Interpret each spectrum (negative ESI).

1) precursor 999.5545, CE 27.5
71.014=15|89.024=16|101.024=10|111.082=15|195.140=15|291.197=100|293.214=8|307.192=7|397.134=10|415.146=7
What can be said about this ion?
By mass alone: 111.082 C7H11O-, 101.024 C4H5O3-, 89.024 C3H5O3-, 71.014 C3H3O2-.

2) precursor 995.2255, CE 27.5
125.024=50 C6H5O3-|135.045=43 C8H7O2-|161.024=60 C9H5O3-|163.040=61 C9H7O3-|189.019=100|191.035=85 C10H7O4-|219.030=84 C11H7O5-|395.078=69 C21H15O8-|677.130=41 C37H25O13-|695.142=42 C37H27O14-
What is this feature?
Ion formula probably C50H43O22-. (p = 0.59).

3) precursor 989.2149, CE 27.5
97.029=31 C5H5O2-|125.024=51 C6H5O3-|137.024=51 C7H5O3-|163.004=50|269.046=46 C15H9O5-|273.077=100 C15H13O5-|395.077=73 C21H15O8-|569.110=63 C31H21O11-|597.106=58 C32H21O12-|871.190=59 C47H35O17-
Which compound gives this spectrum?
Ion C51H41O21-, likely [M-H]- of C51H42O21; structure open. Class: Flavonoids. (p = 0.75).

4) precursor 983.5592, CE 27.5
71.014=36 C3H3O2-|89.024=38 C3H5O3-|101.024=27 C4H5O3-|195.139=23 C12H19O2-|209.119=50 C12H17O3-|277.218=36 C18H29O2-|291.197=91 C18H27O3-|293.213=100 C18H29O3-|307.192=57 C18H27O4-|397.135=46 C15H25O12-
Best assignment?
Ion formula probably C51H83O18-. (p = 0.77).

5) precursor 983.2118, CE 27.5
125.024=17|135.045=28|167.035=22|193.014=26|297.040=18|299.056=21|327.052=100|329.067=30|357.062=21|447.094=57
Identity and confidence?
By mass alone: 125.024 C6H5O3-.

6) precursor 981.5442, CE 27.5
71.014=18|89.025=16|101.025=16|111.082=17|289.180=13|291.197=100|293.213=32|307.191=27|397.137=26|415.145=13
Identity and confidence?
By mass alone: 111.082 C7H11O-, 101.025 C4H5O3-, 89.025 C3H5O3-, 71.014 C3H3O2-.

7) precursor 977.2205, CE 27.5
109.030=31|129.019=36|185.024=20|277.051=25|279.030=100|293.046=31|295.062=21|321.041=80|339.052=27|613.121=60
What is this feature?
By mass alone: 129.019 C5H5O4-, 109.030 C6H5O2-.

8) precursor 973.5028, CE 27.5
71.014=22 C3H3O2-|85.029=20 C4H5O2-|89.025=22 C3H5O3-|101.024=19 C4H5O3-|195.139=17 C12H19O2-|221.119=98 C13H17O3-|239.129=47 C13H19O4-|293.213=100 C18H29O3-|397.136=34 C15H25O12-|913.484=34 C46H73O18- (loss of C2H4O2)
What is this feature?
Ion formula probably C48H77O20-. (p = 0.83).

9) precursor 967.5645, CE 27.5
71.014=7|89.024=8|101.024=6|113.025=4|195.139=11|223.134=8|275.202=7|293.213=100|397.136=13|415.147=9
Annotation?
By mass alone: 101.024 C4H5O3-, 89.024 C3H5O3-, 71.014 C3H3O2-.

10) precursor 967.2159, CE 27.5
119.050=42 C8H7O-|123.045=42 C7H7O2-|125.024=51 C6H5O3-|167.035=100 C8H7O4-|243.030=49 C13H7O5-|269.009=79|389.067=73 C22H13O7-|557.109=31 C30H21O11-|719.162=46 C36H31O16-|761.172=45 C38H33O17-
Best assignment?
Ion C45H43O24-, likely [M-H]- of C45H44O24; structure open. (p = 0.85).

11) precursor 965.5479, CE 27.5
71.014=17 C3H3O2-|89.025=19 C3H5O3-|101.025=11 C4H5O3-|111.082=11 C7H11O-|195.139=17 C12H19O2-|291.197=96 C18H27O3-|293.213=100 C18H29O3-|397.135=31 C15H25O12-|415.146=13 C15H27O13-|689.337=12
What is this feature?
Ion formula probably C51H81O17-. (p = 0.77).

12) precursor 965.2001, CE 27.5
93.035=9 C6H5O-|119.050=14 C8H7O-|165.019=38 C8H5O4-|243.030=14 C13H7O5-|269.009=70|283.025=10|389.067=100 C22H13O7-|555.095=13 C30H19O11-|759.157=14 C38H31O17-|921.208=13 C44H41O22- (loss of CO2)
What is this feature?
Ion formula probably C45H41O24-. (p = 0.63).

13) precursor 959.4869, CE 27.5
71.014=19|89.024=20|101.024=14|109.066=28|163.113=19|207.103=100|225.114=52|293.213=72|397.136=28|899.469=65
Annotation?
Precursor loses C2H4O2 to 899.469. By mass alone: 163.113 C11H15O-, 109.066 C7H9O-, 101.024 C4H5O3-, 89.024 C3H5O3-, 71.014 C3H3O2-.

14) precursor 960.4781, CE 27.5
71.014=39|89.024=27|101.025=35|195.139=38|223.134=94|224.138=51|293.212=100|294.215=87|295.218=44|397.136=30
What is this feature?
By mass alone: 101.025 C4H5O3-, 89.024 C3H5O3-, 71.014 C3H3O2-.

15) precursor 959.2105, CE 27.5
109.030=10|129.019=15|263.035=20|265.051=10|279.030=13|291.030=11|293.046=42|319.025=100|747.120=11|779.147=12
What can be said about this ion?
Precursor loses C6H12O6 to 779.147. By mass alone: 129.019 C5H5O4-, 109.030 C6H5O2-.

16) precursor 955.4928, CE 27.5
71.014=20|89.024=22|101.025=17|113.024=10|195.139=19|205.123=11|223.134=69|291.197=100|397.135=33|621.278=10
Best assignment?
By mass alone: 113.024 C5H5O3-, 101.025 C4H5O3-, 89.024 C3H5O3-, 71.014 C3H3O2-.

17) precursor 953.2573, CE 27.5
85.030=13 C4H5O2-|101.024=26 C4H5O3-|109.030=29 C6H5O2-|129.019=85 C5H5O4-|152.012=11 C7H4O4-•|153.019=49 C7H5O4-|195.030=47 C9H7O5-|255.051=39 C11H11O7-|383.100=7 C17H19O10-|427.089=100 C18H19O12-
Best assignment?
Ion formula probably C42H49O25-. (p = 0.61).

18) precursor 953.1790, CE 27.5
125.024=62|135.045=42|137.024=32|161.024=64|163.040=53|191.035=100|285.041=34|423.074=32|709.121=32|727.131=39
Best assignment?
By mass alone: 125.024 C6H5O3-.

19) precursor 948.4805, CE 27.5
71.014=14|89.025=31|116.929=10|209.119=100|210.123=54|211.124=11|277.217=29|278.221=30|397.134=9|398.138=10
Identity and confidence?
By mass alone: 89.025 C3H5O3-, 71.014 C3H3O2-.

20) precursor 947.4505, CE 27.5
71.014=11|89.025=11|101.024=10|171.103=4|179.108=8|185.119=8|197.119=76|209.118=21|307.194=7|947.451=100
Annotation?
By mass alone: 171.103 C9H15O3-, 101.024 C4H5O3-, 89.025 C3H5O3-, 71.014 C3H3O2-.

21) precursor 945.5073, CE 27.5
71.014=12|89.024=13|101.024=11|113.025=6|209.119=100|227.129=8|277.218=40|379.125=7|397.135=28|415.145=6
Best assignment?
By mass alone: 113.025 C5H5O3-, 101.024 C4H5O3-, 89.024 C3H5O3-, 71.014 C3H3O2-.

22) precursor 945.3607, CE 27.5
133.030=24 C8H5O2-|135.045=17 C8H7O2-|161.024=100 C9H5O3-|162.028=5|179.035=19 C9H7O4-|203.035=12 C11H7O4-|221.046=5 C11H9O5-|281.067=5 C13H13O7-|341.088=22 C15H17O9-|439.125=28 C20H23O11-
Which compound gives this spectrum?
Ion formula probably C43H61O23-. (p = 0.57).

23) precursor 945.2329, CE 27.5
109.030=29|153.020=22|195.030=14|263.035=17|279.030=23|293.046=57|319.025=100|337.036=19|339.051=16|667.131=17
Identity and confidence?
By mass alone: 109.030 C6H5O2-.

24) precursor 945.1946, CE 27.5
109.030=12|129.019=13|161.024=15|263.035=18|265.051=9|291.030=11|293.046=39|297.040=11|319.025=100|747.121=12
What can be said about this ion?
By mass alone: 129.019 C5H5O4-, 109.030 C6H5O2-.

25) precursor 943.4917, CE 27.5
71.014=22 C3H3O2-|89.024=21 C3H5O3-|101.024=20 C4H5O3-|109.066=29 C7H9O-|163.113=19 C11H15O-|207.103=100 C12H15O3-|225.113=36 C12H17O4-|277.218=66 C18H29O2-|397.136=40 C15H25O12-|883.471=57 C45H71O17- (loss of C2H4O2)
Best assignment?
Ion formula probably C47H75O19-. (p = 0.81).

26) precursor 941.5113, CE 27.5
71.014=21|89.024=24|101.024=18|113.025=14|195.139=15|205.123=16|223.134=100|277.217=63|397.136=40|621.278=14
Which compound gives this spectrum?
By mass alone: 113.025 C5H5O3-, 101.024 C4H5O3-, 89.024 C3H5O3-, 71.014 C3H3O2-.

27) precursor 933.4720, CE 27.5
71.014=11 C3H3O2-|85.030=8 C4H5O2-|89.025=15 C3H5O3-|101.025=11 C4H5O3-|171.103=11 C9H15O3-|209.119=100 C12H17O3-|289.181=9 C18H25O3-|307.192=34 C18H27O4-|325.203=14 C18H29O5-|397.137=13 C15H25O12-
Best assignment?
Ion C45H73O20-, likely [M-H]- of C45H74O20; structure open. (p = 0.70).

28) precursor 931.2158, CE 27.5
109.030=27 C6H5O2-|153.019=20 C7H5O4-|161.024=14 C9H5O3-|263.035=18|265.051=14 C16H9O4-|293.046=50 C17H9O5-|297.040=18 C16H9O6-|319.025=100|337.035=19|339.051=12 C18H11O7-
Which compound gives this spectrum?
Ion formula probably C42H43O24-. (p = 0.68).

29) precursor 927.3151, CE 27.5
75.009=13 C2H3O3-|85.029=11 C4H5O2-|101.024=25 C4H5O3-|129.019=100 C5H5O4-|133.030=24 C8H5O2-|135.045=20 C8H7O2-|161.024=77 C9H5O3-|179.035=16 C9H7O4-|195.051=39 C6H11O7-|453.103=60 C20H21O12-
What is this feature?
Ion formula probably C42H55O23-. (p = 0.59).

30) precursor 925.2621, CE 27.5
85.029=16 C4H5O2-|101.024=13 C4H5O3-|129.019=44 C5H5O4-|133.029=34 C8H5O2-|135.045=26 C8H7O2-|161.024=100 C9H5O3-|179.035=27 C9H7O4-|221.046=12 C11H9O5-|281.067=14 C13H13O7-|453.104=58 C20H21O12-
What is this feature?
Ion formula probably C41H49O24-. (p = 0.78).

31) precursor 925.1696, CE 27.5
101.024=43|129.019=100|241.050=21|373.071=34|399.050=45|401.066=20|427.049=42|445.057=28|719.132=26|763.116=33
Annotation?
Precursor loses C6H10O5 to 763.116. By mass alone: 129.019 C5H5O4-, 101.024 C4H5O3-.

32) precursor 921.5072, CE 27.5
89.024=16 C3H5O3-|101.024=19 C4H5O3-|109.066=29 C7H9O-|116.928=68|163.113=18 C11H15O-|207.103=100 C12H15O3-|225.113=57 C12H17O4-|255.233=57 C16H31O2-|397.135=22 C15H25O12-|861.486=59 C43H73O17- (loss of C2H4O2)
What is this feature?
Ion formula probably C45H77O19-. (p = 0.59).

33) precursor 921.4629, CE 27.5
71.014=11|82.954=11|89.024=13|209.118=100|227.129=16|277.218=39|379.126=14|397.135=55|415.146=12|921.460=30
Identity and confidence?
By mass alone: 89.024 C3H5O3-, 71.014 C3H3O2-.

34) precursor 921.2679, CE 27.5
81.035=11 C5H5O-|99.045=12 C5H7O2-|117.035=13 C8H5O-|123.045=7 C7H7O2-|125.024=39 C6H5O3-|161.025=8 C9H5O3-|167.035=100 C8H7O4-|197.046=20 C9H9O5-|329.067=35 C17H13O7-|449.110=13 C21H21O11-
Best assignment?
Ion formula probably C42H49O23-. (p = 0.78).

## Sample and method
Source given for the study: Alsophila spinulosa
Instrument: Q Exactive
Study: Reference metabolome of Alsophila spinulosa, several tissues, redundant spectra removed
